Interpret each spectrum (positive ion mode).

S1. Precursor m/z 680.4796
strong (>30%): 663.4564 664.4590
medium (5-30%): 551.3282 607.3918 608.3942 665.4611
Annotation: Tentatively Tris(2,4-di-tert-butylphenyl)phosphate, CC(C)(C)c1ccc(OP(=O)(Oc2ccc(C(C)(C)C)cc2C(C)(C)C)Oc2ccc(C(C)(C)C)cc2C(C)(C)C)c(C(C)(C)C)c1 (C42H63O4P, [M+NH4]+). Another ion of the same compound would help confirm this. Observed at 1119 s.
Fragment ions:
  663.4564 = C42H64O4P+
  607.3918 = C38H56O4P+
  551.3282 = C34H48O4P+

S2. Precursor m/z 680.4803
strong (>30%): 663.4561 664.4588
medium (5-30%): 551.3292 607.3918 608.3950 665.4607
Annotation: Tentative composition C42H67NO4P+. Another ion of the same compound would help confirm this. Observed at 1121 s.
Fragment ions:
  663.4561 = C42H64O4P+
  607.3918 = C38H56O4P+
  551.3292 = C34H48O4P+

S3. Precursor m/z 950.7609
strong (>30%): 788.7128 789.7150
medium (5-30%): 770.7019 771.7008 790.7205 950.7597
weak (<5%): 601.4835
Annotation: A weak lead: HexCer 50:4;O4, C56H103NO10, [M+H]+. Observed at 1122 s.
Fragment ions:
  950.7597 = C56H104NO10+ (precursor)
  788.7128 = C50H94NO5+
  770.7019 = C50H92NO4+
  601.4835 = C38H65O5+

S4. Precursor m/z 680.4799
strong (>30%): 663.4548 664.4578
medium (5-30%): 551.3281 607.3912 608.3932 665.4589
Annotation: Tentative composition C42H67NO4P+. Another ion of the same compound would help confirm this. Observed at 1123 s.
Fragment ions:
  663.4548 = C42H64O4P+
  607.3912 = C38H56O4P+
  551.3281 = C34H48O4P+

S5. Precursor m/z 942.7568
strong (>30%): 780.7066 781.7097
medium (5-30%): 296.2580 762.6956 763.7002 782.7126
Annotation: A weak lead: HexCer 48:2;O5, C54H103NO11, [M+H]+. This scan alone may not settle the call. Observed at 1124 s.
Fragment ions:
  780.7066 = C48H94NO6+
  762.6956 = C48H92NO5+
  296.2580 = C18H34NO2+

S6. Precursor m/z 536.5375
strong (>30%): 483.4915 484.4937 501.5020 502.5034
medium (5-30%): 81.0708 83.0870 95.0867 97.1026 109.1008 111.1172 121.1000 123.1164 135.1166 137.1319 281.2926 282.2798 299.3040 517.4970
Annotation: Mass differences fit H2O + NH3 to 501.5020. By mass alone: 111.1172 C8H15+, 97.1026 C7H13+, 95.0867 C7H11+, 83.0870 C6H11+, 81.0708 C6H9+. Observed at 1125 s.

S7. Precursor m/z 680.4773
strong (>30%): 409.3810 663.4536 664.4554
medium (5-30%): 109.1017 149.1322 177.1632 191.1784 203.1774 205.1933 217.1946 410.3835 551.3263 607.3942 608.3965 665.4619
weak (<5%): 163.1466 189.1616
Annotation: Mass differences fit NH3 to 663.4536. By mass alone: 109.1017 C8H13+. Tentative formulas, best first: C44H62N3O3+ 0.20; C37H66N3O8+ 0.20. Observed at 1126 s.

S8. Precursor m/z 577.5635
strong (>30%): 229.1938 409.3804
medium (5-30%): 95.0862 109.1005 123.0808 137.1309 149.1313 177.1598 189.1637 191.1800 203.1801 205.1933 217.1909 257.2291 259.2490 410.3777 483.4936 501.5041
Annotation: By mass alone: 95.0862 C7H11+. Tentative formulas, best first: C37H73N2O2+ 0.15. Observed at 1127 s.

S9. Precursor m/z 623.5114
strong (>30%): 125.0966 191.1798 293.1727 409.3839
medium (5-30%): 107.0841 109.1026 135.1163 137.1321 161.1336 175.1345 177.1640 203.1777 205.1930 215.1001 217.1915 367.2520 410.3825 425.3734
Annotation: By mass alone: 109.1026 C8H13+. Observed at 1129 s.

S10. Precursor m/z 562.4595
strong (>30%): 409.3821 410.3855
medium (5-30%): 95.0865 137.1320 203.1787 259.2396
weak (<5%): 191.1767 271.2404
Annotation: Tentative composition C38H60NO2+. Class: Prenol lipids. Observed at 1129 s.
Fragment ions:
  409.3821 = C30H49+
  271.2404 = C20H31+
  259.2396 = C19H31+
  203.1787 = C15H23+
  137.1320 = C10H17+
  95.0865 = C7H11+

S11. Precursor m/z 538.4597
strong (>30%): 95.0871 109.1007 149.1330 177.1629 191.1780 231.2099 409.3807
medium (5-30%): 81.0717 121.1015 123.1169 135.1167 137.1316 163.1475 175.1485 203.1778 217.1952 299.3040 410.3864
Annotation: Tentative formulas, best first: C36H60NO2+ 0.56. Under C36H60NO2+: fragment formulas: 409.3807 C30H49+, 231.2099 C17H27+, 217.1952 C16H25+, 203.1778 C15H23+, 191.1780 C14H23+, 177.1629 C13H21+, 175.1485 C13H19+, 163.1475 C12H19+, 149.1330 C11H17+, 137.1316 C10H17+, 135.1167 C10H15+, 123.1169 C9H15+, 121.1015 C9H13+, 109.1007 C8H13+, 95.0871 C7H11+. Observed at 1130 s.

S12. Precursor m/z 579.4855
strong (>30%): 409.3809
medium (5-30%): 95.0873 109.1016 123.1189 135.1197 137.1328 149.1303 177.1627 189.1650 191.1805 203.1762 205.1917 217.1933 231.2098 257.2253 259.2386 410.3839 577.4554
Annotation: Tentative composition C38H63N2O2+. Another ion of the same compound would help confirm this. Observed at 1131 s.
Fragment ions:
  257.2253 = C19H29+
  231.2098 = C17H27+
  217.1933 = C16H25+
  205.1917 = C10H25N2O2+
  203.1762 = C10H23N2O2+
  191.1805 = C14H23+
  189.1650 = C14H21+
  177.1627 = C13H21+
  149.1303 = C11H17+
  137.1328 = C10H17+
  109.1016 = C8H13+

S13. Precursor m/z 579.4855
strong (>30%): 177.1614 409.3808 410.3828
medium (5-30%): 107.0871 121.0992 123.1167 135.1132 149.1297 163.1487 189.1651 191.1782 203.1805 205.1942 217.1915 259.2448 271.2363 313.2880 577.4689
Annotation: Tentative composition C38H63N2O2+. Another ion of the same compound would help confirm this. Observed at 1132 s.
Fragment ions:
  271.2363 = C15H31N2O2+
  217.1915 = C11H25N2O2+
  205.1942 = C15H25+
  203.1805 = C15H23+
  191.1782 = C14H23+
  189.1651 = C14H21+
  163.1487 = C12H19+
  149.1297 = C6H17N2O2+
  135.1132 = C5H15N2O2+
  123.1167 = C9H15+
  121.0992 = C9H13+
  107.0871 = C8H11+

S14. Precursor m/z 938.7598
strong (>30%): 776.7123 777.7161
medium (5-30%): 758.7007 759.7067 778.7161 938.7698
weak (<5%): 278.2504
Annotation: Mass differences fit C6H10O5 to 776.7123, C6H12O6 to 758.7007. Observed at 1138 s.

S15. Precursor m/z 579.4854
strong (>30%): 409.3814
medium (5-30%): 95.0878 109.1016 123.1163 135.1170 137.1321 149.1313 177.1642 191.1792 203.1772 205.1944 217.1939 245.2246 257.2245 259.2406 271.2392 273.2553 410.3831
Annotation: By mass alone: 109.1016 C8H13+. Tentative formulas, best first: C38H63N2O2+ 0.11. Observed at 1141 s.

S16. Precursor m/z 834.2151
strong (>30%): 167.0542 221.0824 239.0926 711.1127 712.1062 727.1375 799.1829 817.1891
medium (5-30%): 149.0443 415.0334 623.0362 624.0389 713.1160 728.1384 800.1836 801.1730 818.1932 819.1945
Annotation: Mass differences fit NH3 to 817.1891, H2O + NH3 to 799.1829. Observed at 1141 s.

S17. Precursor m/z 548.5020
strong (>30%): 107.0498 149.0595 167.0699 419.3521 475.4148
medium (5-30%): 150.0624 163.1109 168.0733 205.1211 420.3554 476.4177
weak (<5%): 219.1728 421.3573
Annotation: Likely Irganox 1076, CCCCCCCCCCCCCCCCCCOC(=O)CCc1cc(C(C)(C)C)c(O)c(C(C)(C)C)c1 or a close isomer (C35H62O3, [M+NH4]+). Class: Fatty Acyls. Observed at 1151 s.
Fragment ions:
  475.4148 = C31H55O3+
  419.3521 = C27H47O3+
  219.1728 = C15H23O+
  205.1211 = C13H17O2+
  167.0699 = C9H11O3+
  163.1109 = C11H15O+
  149.0595 = C9H9O2+
  107.0498 = C7H7O+
Candidates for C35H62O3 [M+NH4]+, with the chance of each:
  Irganox 1076, CCCCCCCCCCCCCCCCCCOC(=O)CCc1cc(C(C)(C)C)c(O)c(C(C)(C)C)c1, p=0.71
  octadecyl 3-(2,3-ditert-butyl-4-hydroxyphenyl)propanoate, CCCCCCCCCCCCCCCCCCOC(=O)CCc1ccc(O)c(C(C)(C)C)c1C(C)(C)C, p=0.05
  none of these, p=0.24

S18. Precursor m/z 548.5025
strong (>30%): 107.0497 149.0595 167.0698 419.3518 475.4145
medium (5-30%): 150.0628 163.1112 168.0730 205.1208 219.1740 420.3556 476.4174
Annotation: Likely Irganox 1076, CCCCCCCCCCCCCCCCCCOC(=O)CCc1cc(C(C)(C)C)c(O)c(C(C)(C)C)c1 or a close isomer (C35H62O3, [M+NH4]+). Class: Fatty Acyls. Observed at 1153 s.
Fragment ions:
  475.4145 = C31H55O3+
  419.3518 = C27H47O3+
  219.1740 = C15H23O+
  205.1208 = C13H17O2+
  167.0698 = C9H11O3+
  163.1112 = C11H15O+
  149.0595 = C9H9O2+
  107.0497 = C7H7O+
Candidates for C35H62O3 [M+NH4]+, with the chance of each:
  Irganox 1076, CCCCCCCCCCCCCCCCCCOC(=O)CCc1cc(C(C)(C)C)c(O)c(C(C)(C)C)c1, p=0.72
  octadecyl 3-(2,3-ditert-butyl-4-hydroxyphenyl)propanoate, CCCCCCCCCCCCCCCCCCOC(=O)CCc1ccc(O)c(C(C)(C)C)c1C(C)(C)C, p=0.05
  none of these, p=0.23

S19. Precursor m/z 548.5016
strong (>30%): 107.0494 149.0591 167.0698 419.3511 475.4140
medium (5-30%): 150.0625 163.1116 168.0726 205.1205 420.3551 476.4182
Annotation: Likely Irganox 1076, CCCCCCCCCCCCCCCCCCOC(=O)CCc1cc(C(C)(C)C)c(O)c(C(C)(C)C)c1 or a close isomer (C35H62O3, [M+NH4]+). Class: Fatty Acyls. Observed at 1154 s.
Fragment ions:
  475.4140 = C31H55O3+
  419.3511 = C27H47O3+
  205.1205 = C13H17O2+
  167.0698 = C9H11O3+
  163.1116 = C11H15O+
  149.0591 = C9H9O2+
  107.0494 = C7H7O+
Candidates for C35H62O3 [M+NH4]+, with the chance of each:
  Irganox 1076, CCCCCCCCCCCCCCCCCCOC(=O)CCc1cc(C(C)(C)C)c(O)c(C(C)(C)C)c1, p=0.72
  octadecyl 3-(2,3-ditert-butyl-4-hydroxyphenyl)propanoate, CCCCCCCCCCCCCCCCCCOC(=O)CCc1ccc(O)c(C(C)(C)C)c1C(C)(C)C, p=0.05
  none of these, p=0.23

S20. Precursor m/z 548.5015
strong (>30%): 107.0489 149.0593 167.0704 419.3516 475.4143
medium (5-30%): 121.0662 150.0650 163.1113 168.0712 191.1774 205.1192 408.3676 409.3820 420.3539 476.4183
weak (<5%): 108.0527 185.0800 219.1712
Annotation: Likely Irganox 1076, CCCCCCCCCCCCCCCCCCOC(=O)CCc1cc(C(C)(C)C)c(O)c(C(C)(C)C)c1 or a close isomer (C35H62O3, [M+NH4]+). Class: Fatty Acyls. Observed at 1156 s.
Fragment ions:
  475.4143 = C31H55O3+
  419.3516 = C27H47O3+
  191.1774 = C14H23+
  167.0704 = C9H11O3+
  163.1113 = C11H15O+
  149.0593 = C9H9O2+
  121.0662 = C8H9O+
  107.0489 = C7H7O+
Candidates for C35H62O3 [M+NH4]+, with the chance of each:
  Irganox 1076, CCCCCCCCCCCCCCCCCCOC(=O)CCc1cc(C(C)(C)C)c(O)c(C(C)(C)C)c1, p=0.70
  octadecyl 3-(2,3-ditert-butyl-4-hydroxyphenyl)propanoate, CCCCCCCCCCCCCCCCCCOC(=O)CCc1ccc(O)c(C(C)(C)C)c1C(C)(C)C, p=0.05
  none of these, p=0.25

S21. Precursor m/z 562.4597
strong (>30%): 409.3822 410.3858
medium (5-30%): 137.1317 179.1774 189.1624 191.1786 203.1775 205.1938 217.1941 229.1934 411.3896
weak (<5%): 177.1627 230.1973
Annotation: Tentative composition C38H60NO2+. Class: Prenol lipids. Observed at 1156 s.
Fragment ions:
  409.3822 = C30H49+
  229.1934 = C17H25+
  217.1941 = C16H25+
  205.1938 = C15H25+
  203.1775 = C15H23+
  191.1786 = C14H23+
  189.1624 = C14H21+
  179.1774 = C13H23+
  177.1627 = C13H21+
  137.1317 = C10H17+

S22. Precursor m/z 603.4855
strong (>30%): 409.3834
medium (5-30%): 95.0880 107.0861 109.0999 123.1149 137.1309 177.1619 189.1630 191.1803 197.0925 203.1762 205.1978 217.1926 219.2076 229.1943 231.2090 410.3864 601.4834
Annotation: Tentative composition C40H63N2O2+. Another ion of the same compound would help confirm this. Observed at 1157 s.
Fragment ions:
  409.3834 = C30H49+
  229.1943 = C17H25+
  219.2076 = C11H27N2O2+
  203.1762 = C10H23N2O2+
  191.1803 = C14H23+
  189.1630 = C14H21+
  177.1619 = C13H21+
  137.1309 = C10H17+
  123.1149 = C9H15+
  109.0999 = C8H13+
  107.0861 = C8H11+

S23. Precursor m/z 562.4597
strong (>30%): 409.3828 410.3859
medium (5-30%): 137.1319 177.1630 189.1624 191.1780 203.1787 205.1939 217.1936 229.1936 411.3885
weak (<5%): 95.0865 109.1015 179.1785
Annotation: Tentative composition C38H60NO2+. Class: Prenol lipids. Observed at 1158 s.
Fragment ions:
  409.3828 = C30H49+
  229.1936 = C17H25+
  217.1936 = C16H25+
  205.1939 = C15H25+
  203.1787 = C15H23+
  191.1780 = C14H23+
  189.1624 = C14H21+
  179.1785 = C13H23+
  177.1630 = C13H21+
  137.1319 = C10H17+
  109.1015 = C8H13+
  95.0865 = C7H11+

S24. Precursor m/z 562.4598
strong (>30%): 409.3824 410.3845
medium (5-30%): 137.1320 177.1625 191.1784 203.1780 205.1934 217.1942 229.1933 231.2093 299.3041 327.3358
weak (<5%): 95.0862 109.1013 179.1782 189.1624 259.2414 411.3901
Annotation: Tentative composition C38H60NO2+. This scan alone may not settle the call. Observed at 1160 s.
Fragment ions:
  409.3824 = C30H49+
  259.2414 = C19H31+
  231.2093 = C17H27+
  229.1933 = C17H25+
  217.1942 = C16H25+
  205.1934 = C15H25+
  203.1780 = C15H23+
  191.1784 = C14H23+
  189.1624 = C14H21+
  179.1782 = C13H23+
  177.1625 = C13H21+
  137.1320 = C10H17+
  109.1013 = C8H13+
  95.0862 = C7H11+

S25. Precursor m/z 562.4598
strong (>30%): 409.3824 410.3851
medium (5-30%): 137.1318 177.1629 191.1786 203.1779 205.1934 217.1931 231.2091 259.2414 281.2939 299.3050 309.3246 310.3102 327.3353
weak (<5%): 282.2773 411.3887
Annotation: Tentative composition C38H60NO2+. This scan alone may not settle the call. Observed at 1161 s.
Fragment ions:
  409.3824 = C30H49+
  310.3102 = C20H40NO+
  282.2773 = C18H36NO+
  259.2414 = C19H31+
  231.2091 = C17H27+
  217.1931 = C16H25+
  205.1934 = C15H25+
  203.1779 = C15H23+
  191.1786 = C14H23+
  177.1629 = C13H21+
  137.1318 = C10H17+

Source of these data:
Source given for the study: eudicotyledons
Mass spectrometer: Maxis II q-TOF
Preparation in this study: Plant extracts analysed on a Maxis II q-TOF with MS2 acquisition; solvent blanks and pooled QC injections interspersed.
Material: main branch
Dataset: Various plant parts
Accession: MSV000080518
